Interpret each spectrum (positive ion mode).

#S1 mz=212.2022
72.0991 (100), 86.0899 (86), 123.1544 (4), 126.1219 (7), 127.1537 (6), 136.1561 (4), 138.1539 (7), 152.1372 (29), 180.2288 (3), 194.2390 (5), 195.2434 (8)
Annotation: Best ion formula, uncertain: C13H26NO+. Much of the strong signal is not assigned to this ion. Eluted at 1987 s.

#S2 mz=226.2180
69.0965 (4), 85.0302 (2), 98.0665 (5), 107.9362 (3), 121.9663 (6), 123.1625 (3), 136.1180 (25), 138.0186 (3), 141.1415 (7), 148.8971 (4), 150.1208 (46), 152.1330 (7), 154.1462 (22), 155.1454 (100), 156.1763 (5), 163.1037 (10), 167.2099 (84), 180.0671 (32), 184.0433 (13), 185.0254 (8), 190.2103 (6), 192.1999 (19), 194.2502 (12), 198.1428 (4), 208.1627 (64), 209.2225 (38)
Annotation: Best ion formula, uncertain: C14H28NO+. This scan alone may not settle the call. Much of the strong signal is not assigned to this ion. Eluted at 1987 s.

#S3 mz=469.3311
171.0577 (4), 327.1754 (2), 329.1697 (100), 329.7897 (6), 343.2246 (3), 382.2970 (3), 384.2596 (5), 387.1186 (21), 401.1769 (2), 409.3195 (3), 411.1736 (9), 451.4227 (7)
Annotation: Best ion formula, uncertain: C28H46NaO4+. This scan alone may not settle the call. Eluted at 1989 s.

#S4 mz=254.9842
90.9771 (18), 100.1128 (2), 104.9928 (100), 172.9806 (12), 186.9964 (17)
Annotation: Likely salt cluster ion: C5H7O6Na4+. Eluted at 1990 s.

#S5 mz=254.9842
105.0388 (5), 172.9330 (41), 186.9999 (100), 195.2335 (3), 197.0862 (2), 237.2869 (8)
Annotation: Likely salt cluster ion: C5H7O6Na4+. This scan alone may not settle the call. Eluted at 1990 s.

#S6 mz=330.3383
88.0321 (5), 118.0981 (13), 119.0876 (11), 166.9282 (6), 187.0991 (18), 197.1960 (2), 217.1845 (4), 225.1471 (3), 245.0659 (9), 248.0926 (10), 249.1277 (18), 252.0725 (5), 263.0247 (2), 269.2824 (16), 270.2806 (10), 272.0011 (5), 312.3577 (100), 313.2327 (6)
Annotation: Best ion formula, uncertain: C20H44NO2+. Much of the strong signal is not assigned to this ion. Eluted at 1991 s.

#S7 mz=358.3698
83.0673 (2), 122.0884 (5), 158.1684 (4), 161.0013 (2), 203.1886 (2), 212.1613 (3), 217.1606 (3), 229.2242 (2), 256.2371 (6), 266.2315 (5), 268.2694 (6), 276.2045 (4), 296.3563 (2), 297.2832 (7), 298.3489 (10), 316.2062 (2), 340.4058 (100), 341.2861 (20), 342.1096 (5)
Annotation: Ion formula C22H48NO2+; adduct and structure open. Eluted at 1993 s.

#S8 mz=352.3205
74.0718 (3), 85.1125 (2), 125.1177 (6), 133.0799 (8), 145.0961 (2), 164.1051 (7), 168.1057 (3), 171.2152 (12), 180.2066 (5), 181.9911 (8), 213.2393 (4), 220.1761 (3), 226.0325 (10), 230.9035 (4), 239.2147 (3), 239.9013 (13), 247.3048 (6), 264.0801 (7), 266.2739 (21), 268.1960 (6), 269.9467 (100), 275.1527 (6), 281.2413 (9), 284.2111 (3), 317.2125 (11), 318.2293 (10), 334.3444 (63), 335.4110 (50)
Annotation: Ion formula C20H43NNaO2+; adduct and structure open. Another ion of the same compound would help confirm this. Much of the strong signal is not assigned to this ion. Eluted at 1994 s.

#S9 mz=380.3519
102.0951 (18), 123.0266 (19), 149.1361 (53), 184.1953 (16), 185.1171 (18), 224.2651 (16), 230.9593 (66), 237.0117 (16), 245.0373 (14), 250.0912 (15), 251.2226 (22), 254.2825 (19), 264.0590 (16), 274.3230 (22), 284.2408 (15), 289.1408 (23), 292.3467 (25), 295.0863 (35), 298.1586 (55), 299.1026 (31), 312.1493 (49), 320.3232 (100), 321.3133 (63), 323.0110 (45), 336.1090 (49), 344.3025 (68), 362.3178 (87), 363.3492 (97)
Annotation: Best ion formula, uncertain: C22H47NNaO2+. Another ion of the same compound would help confirm this. Eluted at 1994 s.

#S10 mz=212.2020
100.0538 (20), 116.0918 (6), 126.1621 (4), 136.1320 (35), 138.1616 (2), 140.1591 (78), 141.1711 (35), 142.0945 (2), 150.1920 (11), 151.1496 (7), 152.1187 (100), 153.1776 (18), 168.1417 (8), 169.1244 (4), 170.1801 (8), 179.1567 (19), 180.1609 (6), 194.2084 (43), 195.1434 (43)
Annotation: Best ion formula, uncertain: C13H26NO+. Much of the strong signal is not assigned to this ion. Eluted at 1996 s.

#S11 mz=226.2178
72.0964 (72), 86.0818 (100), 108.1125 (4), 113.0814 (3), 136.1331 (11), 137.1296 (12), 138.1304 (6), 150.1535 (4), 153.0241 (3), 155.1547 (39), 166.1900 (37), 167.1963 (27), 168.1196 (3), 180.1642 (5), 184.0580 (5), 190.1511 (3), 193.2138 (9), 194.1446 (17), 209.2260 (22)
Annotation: Best ion formula, uncertain: C14H28NO+. This scan alone may not settle the call. Much of the strong signal is not assigned to this ion. Eluted at 1997 s.

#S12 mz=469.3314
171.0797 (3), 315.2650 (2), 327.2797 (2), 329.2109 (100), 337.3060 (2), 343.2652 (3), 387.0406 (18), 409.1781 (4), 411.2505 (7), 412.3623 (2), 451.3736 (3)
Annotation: Best ion formula, uncertain: C28H46NaO4+. Eluted at 1998 s.
Fragment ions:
- 329.2109: C19H30NaO3+ loss of C9H16O

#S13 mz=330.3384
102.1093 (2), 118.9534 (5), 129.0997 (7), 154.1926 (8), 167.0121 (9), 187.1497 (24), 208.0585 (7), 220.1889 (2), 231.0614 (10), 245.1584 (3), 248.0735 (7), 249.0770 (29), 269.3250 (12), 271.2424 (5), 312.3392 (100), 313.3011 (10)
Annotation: Ion formula C20H44NO2+; adduct and structure open. Much of the strong signal is not assigned to this ion. Eluted at 2001 s.

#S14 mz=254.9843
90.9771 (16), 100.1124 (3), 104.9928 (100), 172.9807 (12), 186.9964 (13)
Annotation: Likely salt cluster ion: C5H7O6Na4+. Eluted at 2002 s.

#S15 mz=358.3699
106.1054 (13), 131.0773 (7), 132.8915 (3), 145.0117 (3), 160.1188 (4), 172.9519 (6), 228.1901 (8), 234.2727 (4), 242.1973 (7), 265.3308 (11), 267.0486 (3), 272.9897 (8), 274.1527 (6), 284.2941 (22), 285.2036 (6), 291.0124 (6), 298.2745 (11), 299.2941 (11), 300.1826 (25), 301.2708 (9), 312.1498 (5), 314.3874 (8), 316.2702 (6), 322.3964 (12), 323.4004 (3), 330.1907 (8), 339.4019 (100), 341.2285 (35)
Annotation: Best ion formula, uncertain: C22H48NO2+. Eluted at 2003 s.

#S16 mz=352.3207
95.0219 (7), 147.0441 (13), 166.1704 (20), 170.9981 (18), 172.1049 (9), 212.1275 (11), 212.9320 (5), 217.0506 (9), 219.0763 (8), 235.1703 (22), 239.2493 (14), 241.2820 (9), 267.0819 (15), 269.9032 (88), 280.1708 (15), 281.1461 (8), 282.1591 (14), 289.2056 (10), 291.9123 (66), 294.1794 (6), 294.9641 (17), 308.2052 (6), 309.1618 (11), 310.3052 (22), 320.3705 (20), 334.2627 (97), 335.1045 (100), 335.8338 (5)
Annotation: Best ion formula, uncertain: C20H43NNaO2+. Another ion of the same compound would help confirm this. Much of the strong signal is not assigned to this ion. Eluted at 2004 s.

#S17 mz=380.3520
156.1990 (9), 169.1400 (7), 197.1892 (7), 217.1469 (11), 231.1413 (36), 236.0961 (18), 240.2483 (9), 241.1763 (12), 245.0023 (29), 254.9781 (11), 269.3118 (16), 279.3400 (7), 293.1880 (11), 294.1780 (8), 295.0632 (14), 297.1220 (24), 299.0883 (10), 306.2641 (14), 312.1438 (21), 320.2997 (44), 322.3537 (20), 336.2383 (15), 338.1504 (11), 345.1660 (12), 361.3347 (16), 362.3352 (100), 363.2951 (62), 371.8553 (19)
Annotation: Best ion formula, uncertain: C22H47NNaO2+. Another ion of the same compound would help confirm this. Eluted at 2004 s.

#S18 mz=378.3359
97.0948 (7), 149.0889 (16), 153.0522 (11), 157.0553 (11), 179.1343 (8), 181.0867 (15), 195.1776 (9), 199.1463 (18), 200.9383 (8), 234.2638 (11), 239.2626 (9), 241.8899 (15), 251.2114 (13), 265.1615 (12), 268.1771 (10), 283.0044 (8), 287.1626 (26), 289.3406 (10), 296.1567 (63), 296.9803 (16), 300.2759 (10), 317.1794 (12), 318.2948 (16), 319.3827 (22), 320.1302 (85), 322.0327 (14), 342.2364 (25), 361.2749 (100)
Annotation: Ion formula C22H45NNaO2+; adduct and structure open. Another ion of the same compound would help confirm this. Much of the strong signal is not assigned to this ion. Eluted at 2006 s.

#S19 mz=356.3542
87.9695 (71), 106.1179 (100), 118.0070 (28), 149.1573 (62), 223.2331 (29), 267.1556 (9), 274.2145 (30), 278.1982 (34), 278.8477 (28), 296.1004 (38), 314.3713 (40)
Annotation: Best ion formula, uncertain: C22H46NO2+. Much of the strong signal is not assigned to this ion. Eluted at 2011 s.

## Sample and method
Organism: Homo sapiens
MS platform: LTQ Orbitrap Velos
Preparation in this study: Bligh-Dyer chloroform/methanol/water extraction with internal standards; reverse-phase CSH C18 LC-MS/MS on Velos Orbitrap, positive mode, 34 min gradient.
Material: cells
Treatment: viral protein NSP8 plasmid
Strain: HEK293T
Time: 48 h
Project: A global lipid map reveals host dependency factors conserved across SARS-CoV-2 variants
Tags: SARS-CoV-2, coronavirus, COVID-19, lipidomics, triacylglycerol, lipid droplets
